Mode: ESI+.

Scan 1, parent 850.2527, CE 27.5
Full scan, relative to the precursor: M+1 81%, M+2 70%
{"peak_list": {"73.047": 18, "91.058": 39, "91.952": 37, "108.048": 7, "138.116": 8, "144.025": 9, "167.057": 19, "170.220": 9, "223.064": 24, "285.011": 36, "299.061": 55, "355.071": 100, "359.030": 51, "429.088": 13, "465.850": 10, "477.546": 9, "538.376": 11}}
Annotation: Reads as siloxane background ion. Observed at 6.4 min.

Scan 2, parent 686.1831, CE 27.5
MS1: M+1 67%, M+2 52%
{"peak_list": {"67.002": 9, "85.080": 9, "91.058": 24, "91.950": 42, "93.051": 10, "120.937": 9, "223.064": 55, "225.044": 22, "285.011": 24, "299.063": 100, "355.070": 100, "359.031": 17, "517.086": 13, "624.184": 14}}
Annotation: Reads as siloxane background ion. Observed at 6.5 min.

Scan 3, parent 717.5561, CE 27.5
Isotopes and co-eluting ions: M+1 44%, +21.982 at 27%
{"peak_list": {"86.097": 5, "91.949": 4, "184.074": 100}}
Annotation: Assigned ions: 184.074 C5H15NO4P+, 86.097 C5H12N+. Ion C39H78N2O7P+, likely [M+H]+ of C39H77N2O7P; structure open. Observed at 6.7 min.

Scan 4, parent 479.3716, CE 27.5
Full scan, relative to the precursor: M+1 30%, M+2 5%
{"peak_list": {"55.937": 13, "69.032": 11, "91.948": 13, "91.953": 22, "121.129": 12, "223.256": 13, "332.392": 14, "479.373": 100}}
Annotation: Composition C27H52NaO5+; not identified further. A better scan would help confirm this. Observed at 6.7 min.

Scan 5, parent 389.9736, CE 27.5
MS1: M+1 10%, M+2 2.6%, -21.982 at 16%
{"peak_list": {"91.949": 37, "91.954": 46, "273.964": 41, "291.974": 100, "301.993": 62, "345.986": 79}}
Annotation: Reads as inorganic or metal-containing ion. Observed at 6.8 min.

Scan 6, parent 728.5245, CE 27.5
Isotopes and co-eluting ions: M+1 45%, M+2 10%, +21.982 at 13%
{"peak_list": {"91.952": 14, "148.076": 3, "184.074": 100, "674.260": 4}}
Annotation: Ion C40H75NO8P+, likely [M+H]+ of C40H74NO8P; structure open. Observed at 6.8 min.

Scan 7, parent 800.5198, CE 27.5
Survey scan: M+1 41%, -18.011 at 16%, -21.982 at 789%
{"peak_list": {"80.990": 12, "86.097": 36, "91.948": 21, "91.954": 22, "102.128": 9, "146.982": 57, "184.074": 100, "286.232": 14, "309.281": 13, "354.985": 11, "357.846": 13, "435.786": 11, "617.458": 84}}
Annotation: Peaks explained: 309.281 C20H37O2+, 146.982 C2H5NaO4P+, 102.128 C6H16N+, 86.097 C5H12N+. Tentative composition C44H76NNaO8P+. Class: Glycerophospholipids. Observed at 6.9 min.

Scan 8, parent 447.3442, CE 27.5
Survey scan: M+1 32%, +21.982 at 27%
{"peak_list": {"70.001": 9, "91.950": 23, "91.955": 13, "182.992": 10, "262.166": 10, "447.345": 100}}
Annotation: Tentative composition C28H47O4+. This ion alone may not settle the call. Observed at 7.0 min.

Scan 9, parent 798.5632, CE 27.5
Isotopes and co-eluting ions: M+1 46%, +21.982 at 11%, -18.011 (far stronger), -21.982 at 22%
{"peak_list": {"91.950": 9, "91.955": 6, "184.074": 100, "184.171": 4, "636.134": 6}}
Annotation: Likely the lipid PC 36:4;O (C44H80NO9P, [M+H]+). Observed at 7.1 min.

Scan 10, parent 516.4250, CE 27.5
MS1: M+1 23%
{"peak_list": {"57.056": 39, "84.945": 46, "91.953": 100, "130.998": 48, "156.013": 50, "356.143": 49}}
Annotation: Composition C29H58NO6+; not identified further. This ion alone may not settle the call. Much of the strong signal is not assigned to this ion. Observed at 7.1 min.

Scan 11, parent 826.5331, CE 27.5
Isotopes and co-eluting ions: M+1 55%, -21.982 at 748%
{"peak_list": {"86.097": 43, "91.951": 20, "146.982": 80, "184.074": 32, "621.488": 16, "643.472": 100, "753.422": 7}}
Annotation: Fragments: 146.982 C2H5NaO4P+, 86.097 C5H12N+. Ion C46H78NNaO8P+, likely [M+Na]+ of C46H78NO8P; structure open. Class: Glycerophospholipids. Observed at 7.1 min.

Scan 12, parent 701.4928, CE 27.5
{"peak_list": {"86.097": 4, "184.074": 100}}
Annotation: Tentative composition C36H72NNaO8P+. Class: Glycerophospholipids. What was isolated is the M+1 isotope of that ion. The spectrum may be mixed. Observed at 7.1 min.

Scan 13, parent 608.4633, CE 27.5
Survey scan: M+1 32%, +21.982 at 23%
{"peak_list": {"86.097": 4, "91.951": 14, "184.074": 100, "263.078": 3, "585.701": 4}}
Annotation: A weak lead: PC O-24:0, C32H66NO7P, [M+H]+. This ion alone may not settle the call. Observed at 7.1 min.

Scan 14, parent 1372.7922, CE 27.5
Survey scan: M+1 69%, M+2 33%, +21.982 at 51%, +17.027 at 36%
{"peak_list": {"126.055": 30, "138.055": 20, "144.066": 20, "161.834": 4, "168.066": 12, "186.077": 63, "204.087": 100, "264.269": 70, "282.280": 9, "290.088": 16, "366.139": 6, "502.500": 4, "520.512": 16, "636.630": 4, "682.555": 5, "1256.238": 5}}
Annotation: Tentatively CCCCCCCCCCCCCC=CC(O)C(COC1OC(CO)C(OC2OC(CO)C(OC3OC(CO)C(O)C(O)C3NC(C)=O)C(OC3(C(=O)O)CC(O)C(NC(=O)CO)C(C(O)C(O)CO)O3)C2O)C(O)C1O)NC(=O)CCCCCCCCCCCCCCC or a related isomer (C65H117N3O27, [M+H]+). Class: Sphingolipids. Observed at 7.1 min.
Structure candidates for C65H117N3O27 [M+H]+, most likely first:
  38% CCCCCCCCCCCCCC=CC(O)C(COC1OC(CO)C(OC2OC(CO)C(OC3OC(CO)C(O)C(O)C3NC(C)=O)C(OC3(C(=O)O)CC(O)C(NC(=O)CO)C(C(O)C(O)CO)O3)C2O)C(O)C1O)NC(=O)CCCCCCCCCCCCCCC
  62% something else

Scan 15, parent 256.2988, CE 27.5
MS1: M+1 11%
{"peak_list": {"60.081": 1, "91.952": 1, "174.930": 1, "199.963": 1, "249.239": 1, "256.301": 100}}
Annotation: Tentative composition C17H38N+. Observed at 7.1 min.

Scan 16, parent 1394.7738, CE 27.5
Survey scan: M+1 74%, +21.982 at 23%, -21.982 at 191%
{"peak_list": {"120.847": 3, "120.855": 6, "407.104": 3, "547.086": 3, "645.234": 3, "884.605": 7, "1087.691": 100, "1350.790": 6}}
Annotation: Tentatively CCCCCCCCCCCCCC=CC(O)C(COC1OC(CO)C(OC2OC(CO)C(OC3OC(CO)C(O)C(O)C3NC(C)=O)C(OC3(C(=O)O)CC(O)C(NC(=O)CO)C(C(O)C(O)CO)O3)C2O)C(O)C1O)NC(=O)CCCCCCCCCCCCCCC or a related isomer (C65H117N3O27, [M+Na]+). Observed at 7.2 min.
Structure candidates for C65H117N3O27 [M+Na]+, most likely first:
  30% CCCCCCCCCCCCCC=CC(O)C(COC1OC(CO)C(OC2OC(CO)C(OC3OC(CO)C(O)C(O)C3NC(C)=O)C(OC3(C(=O)O)CC(O)C(NC(=O)CO)C(C(O)C(O)CO)O3)C2O)C(O)C1O)NC(=O)CCCCCCCCCCCCCCC
  70% something else

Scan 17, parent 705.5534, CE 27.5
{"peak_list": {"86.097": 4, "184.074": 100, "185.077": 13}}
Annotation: Ion C38H78N2O7P+, likely [M+H]+ of C38H77N2O7P; structure open. The spectrum may be mixed. Observed at 7.2 min.

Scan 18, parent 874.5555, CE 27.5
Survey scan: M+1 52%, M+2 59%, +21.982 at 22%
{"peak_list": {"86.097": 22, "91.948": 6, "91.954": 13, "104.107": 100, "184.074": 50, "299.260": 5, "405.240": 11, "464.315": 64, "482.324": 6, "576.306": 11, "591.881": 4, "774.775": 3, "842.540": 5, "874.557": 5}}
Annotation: Unknown. Observed at 7.2 min.

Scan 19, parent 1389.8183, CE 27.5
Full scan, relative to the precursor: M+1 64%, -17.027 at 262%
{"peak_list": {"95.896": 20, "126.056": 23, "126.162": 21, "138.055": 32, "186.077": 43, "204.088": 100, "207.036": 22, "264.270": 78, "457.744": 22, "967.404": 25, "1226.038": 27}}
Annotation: Ion C65H121N4O27+, likely [M+NH4]+ of C65H117N3O27; structure open. Observed at 7.2 min.
Structure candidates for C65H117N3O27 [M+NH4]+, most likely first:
  16% CCCCCCCCCCCCCC=CC(O)C(COC1OC(CO)C(OC2OC(CO)C(OC3OC(CO)C(O)C(O)C3NC(C)=O)C(OC3(C(=O)O)CC(O)C(NC(=O)CO)C(C(O)C(O)CO)O3)C2O)C(O)C1O)NC(=O)CCCCCCCCCCCCCCC
  84% something else

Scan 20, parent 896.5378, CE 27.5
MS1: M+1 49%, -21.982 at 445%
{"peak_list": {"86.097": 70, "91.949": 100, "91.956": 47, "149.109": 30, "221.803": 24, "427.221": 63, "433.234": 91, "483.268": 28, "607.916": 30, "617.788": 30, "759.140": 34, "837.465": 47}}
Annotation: Neutral losses: C3H9N to 837.465. Observed at 7.2 min.

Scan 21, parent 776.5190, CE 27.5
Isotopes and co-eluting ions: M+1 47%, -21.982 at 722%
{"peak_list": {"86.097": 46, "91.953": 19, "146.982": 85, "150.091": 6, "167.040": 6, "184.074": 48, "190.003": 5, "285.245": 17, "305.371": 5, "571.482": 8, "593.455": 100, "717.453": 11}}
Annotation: Main product ions: 717.453 C39H67NaO8P+, 571.482 C32H69NaO4P+, 285.245 C17H33O3+, 150.091 C9H12NO+, 146.982 C2H5NaO4P+, 86.097 C5H12N+. A weak lead: PC 34:4, C42H76NO8P, [M+Na]+. Observed at 7.3 min.

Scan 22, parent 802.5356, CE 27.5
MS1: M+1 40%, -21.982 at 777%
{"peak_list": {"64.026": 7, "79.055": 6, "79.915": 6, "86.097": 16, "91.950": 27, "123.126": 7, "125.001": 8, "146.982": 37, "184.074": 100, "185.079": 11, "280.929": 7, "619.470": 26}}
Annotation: Tentative composition C44H78NNaO8P+. Class: Glycerophospholipids. Observed at 7.3 min.

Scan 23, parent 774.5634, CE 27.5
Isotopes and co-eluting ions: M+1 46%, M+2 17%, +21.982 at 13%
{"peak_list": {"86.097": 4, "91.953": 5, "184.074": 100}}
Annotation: Ion C42H81NO9P+, likely [M+H]+ of C42H80NO9P; structure open. Class: Glycerophospholipids. Observed at 7.4 min.

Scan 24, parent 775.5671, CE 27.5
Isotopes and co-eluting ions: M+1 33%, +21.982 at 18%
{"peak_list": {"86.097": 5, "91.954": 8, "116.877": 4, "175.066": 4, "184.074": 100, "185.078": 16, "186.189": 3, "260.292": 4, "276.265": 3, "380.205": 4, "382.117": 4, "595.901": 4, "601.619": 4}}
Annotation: Likely the lipid PC 34:2;O (C42H80NO9P, [M+H]+). What was isolated is the M+1 isotope of that ion. Observed at 7.4 min.

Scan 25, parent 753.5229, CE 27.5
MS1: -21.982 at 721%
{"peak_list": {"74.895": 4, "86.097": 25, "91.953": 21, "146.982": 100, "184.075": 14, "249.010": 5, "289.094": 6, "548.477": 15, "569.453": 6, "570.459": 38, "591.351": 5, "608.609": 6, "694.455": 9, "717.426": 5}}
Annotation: Likely the lipid PC 32:2 (C40H76NO8P, [M+Na]+). What was isolated is the M+1 isotope of that ion. Observed at 7.5 min.

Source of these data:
Instrument: Thermo Q Exactive Orbitrap
Study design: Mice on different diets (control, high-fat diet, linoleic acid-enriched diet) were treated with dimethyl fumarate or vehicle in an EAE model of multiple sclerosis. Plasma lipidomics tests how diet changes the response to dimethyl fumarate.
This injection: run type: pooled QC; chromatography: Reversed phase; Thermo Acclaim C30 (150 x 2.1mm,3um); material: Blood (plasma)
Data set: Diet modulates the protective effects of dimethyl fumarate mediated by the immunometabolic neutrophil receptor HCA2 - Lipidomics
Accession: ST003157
